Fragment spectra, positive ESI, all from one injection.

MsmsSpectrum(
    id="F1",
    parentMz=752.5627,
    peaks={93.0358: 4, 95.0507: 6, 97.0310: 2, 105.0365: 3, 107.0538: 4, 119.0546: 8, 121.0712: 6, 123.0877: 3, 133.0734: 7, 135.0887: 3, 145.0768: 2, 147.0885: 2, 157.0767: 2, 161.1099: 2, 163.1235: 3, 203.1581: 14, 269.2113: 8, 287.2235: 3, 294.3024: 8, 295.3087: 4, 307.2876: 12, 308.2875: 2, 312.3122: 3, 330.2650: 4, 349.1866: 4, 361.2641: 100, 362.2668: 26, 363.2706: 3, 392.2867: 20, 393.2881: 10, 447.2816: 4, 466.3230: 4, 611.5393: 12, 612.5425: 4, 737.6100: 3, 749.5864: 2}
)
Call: Ion formula C43H79NO7P+; adduct and structure open. This scan alone may not settle the call. Observed at 12.1 min.

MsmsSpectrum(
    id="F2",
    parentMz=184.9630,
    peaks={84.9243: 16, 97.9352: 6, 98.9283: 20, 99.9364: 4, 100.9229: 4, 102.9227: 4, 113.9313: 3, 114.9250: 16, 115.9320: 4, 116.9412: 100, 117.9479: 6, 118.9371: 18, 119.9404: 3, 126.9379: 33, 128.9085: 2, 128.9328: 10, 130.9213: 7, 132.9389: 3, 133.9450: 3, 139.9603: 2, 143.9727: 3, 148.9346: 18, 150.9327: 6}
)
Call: Likely inorganic or metal-containing ion. Observed at 12.3 min.

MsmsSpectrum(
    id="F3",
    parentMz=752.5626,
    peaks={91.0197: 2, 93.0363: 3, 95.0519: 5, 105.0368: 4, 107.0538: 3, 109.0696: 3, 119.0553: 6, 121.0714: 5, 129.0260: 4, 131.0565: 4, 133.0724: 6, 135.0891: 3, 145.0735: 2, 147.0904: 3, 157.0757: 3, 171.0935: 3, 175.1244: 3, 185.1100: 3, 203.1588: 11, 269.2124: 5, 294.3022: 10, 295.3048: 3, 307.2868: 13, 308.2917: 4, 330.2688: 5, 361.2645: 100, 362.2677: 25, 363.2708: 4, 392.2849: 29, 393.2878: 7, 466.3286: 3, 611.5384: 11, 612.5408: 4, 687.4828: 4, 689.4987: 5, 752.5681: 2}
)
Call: A weak lead: PE O-38:5, C43H78NO7P, [M+H]+. This scan alone may not settle the call. Observed at 12.2 min.
Peak assignments: 611.5384 = C41H71O3+

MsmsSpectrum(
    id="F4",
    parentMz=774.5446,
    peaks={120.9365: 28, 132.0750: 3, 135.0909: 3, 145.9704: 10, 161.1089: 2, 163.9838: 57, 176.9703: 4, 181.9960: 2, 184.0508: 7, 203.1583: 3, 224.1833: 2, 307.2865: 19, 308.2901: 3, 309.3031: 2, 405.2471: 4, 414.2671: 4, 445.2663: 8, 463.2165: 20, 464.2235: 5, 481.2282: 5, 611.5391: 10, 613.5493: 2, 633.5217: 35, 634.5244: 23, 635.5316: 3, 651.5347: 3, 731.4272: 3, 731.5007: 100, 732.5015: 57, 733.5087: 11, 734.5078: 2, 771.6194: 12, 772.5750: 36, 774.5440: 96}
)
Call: Best ion formula, uncertain: C43H78NNaO7P+. This ion alone may not settle the call. Observed at 12.1 min.
Peak assignments: 633.5217 = C41H70NaO3+; 731.5007 = C41H73NaO7P+; 774.5440 = C43H78NNaO7P+ precursor

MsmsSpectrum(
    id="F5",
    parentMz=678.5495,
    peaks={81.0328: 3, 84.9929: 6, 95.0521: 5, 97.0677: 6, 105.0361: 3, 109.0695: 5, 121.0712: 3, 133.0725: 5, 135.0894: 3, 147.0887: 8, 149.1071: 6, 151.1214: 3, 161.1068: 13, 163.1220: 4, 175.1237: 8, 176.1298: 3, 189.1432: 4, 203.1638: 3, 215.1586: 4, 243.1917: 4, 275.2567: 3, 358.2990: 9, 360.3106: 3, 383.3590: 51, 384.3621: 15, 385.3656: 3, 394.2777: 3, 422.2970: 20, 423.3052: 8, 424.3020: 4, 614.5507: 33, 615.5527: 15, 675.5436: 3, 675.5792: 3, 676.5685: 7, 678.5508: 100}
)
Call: Small ions: 161.1068 C10H13N2+, 149.1071 C9H13N2+. Formula: undetermined. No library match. Observed at 12.0 min.

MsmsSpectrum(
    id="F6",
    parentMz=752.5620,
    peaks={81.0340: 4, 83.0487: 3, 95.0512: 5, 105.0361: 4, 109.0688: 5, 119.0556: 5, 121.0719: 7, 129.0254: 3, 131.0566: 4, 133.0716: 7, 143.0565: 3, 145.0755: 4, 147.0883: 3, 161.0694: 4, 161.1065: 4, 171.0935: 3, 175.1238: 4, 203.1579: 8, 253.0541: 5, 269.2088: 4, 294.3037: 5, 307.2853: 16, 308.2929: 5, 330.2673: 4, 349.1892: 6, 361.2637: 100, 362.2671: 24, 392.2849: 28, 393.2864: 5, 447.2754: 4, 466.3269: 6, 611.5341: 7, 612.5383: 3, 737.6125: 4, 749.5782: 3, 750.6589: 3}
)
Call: Ion formula C43H79NO7P+; adduct and structure open. This scan alone may not settle the call. Observed at 12.1 min.

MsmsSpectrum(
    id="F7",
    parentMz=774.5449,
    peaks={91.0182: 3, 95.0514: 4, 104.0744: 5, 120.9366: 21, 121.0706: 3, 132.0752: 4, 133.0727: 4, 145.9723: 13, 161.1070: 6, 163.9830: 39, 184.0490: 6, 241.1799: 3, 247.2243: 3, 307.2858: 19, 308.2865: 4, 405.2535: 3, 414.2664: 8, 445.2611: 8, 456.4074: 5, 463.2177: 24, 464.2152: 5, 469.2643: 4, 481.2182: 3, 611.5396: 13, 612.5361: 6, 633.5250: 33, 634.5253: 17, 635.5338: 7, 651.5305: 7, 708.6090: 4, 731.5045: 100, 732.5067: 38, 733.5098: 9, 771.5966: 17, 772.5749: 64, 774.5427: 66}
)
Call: Precursor loses C2H8NO4P to 633.5250. Small ions: 161.1070 C10H13N2+. Formula: undetermined. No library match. Observed at 12.0 min.

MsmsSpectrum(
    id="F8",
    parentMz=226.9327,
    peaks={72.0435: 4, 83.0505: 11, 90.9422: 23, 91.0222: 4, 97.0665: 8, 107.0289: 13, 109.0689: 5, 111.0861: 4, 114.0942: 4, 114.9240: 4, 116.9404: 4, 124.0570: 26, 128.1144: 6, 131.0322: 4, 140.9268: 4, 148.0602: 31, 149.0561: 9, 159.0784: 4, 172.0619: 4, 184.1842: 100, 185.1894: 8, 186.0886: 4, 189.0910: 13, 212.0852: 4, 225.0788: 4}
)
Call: Likely inorganic or metal-containing ion. This scan alone may not settle the call. Observed at 12.2 min.

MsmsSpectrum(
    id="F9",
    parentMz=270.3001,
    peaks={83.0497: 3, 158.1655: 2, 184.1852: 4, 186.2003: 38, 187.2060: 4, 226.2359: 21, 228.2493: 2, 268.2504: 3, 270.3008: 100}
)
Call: Formula: undetermined. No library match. Observed at 11.8 min.

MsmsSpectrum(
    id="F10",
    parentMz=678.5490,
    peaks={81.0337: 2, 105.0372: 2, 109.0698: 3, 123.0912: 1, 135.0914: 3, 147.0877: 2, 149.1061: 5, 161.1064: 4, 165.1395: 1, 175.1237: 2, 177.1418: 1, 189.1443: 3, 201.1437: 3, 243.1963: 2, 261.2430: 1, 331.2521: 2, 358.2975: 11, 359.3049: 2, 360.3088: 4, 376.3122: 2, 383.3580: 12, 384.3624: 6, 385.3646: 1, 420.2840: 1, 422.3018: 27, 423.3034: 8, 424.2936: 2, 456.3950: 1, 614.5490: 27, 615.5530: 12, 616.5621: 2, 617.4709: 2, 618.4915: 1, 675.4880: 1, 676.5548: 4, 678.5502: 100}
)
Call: Small ions: 135.0914 C8H11N2+, 81.0337 C5H5O+. Formula: undetermined. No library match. Observed at 11.9 min.

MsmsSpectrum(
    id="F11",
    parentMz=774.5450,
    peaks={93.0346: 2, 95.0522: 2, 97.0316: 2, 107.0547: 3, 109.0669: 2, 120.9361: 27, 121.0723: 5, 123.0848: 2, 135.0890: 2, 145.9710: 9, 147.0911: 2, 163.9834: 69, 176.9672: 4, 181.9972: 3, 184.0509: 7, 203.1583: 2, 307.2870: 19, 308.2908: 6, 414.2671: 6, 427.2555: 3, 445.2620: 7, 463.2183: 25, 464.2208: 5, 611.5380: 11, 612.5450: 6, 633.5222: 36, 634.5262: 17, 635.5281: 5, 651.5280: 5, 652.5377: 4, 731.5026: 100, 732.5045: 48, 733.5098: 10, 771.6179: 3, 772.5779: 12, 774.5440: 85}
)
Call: Best ion formula, uncertain: C43H78NNaO7P+. This ion alone may not settle the call. Observed at 12.1 min.

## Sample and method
Source: Sarcophyton glaucum
Mass spectrometer: maXis
Preparation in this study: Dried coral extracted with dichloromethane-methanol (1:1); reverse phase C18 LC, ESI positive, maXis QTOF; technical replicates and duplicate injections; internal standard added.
Sample metadata: material: soft coral crude extract; latitude and longitude as deposited: 7.18 N, 134.36 E; setting: Wonder Channel; extract: dichloromethane-methanol (1:1); strain: S. glaucum clade F; method: C18 reverse phase, ESI positive, maXis
Data set: Sarcophyton coral samples from Palau
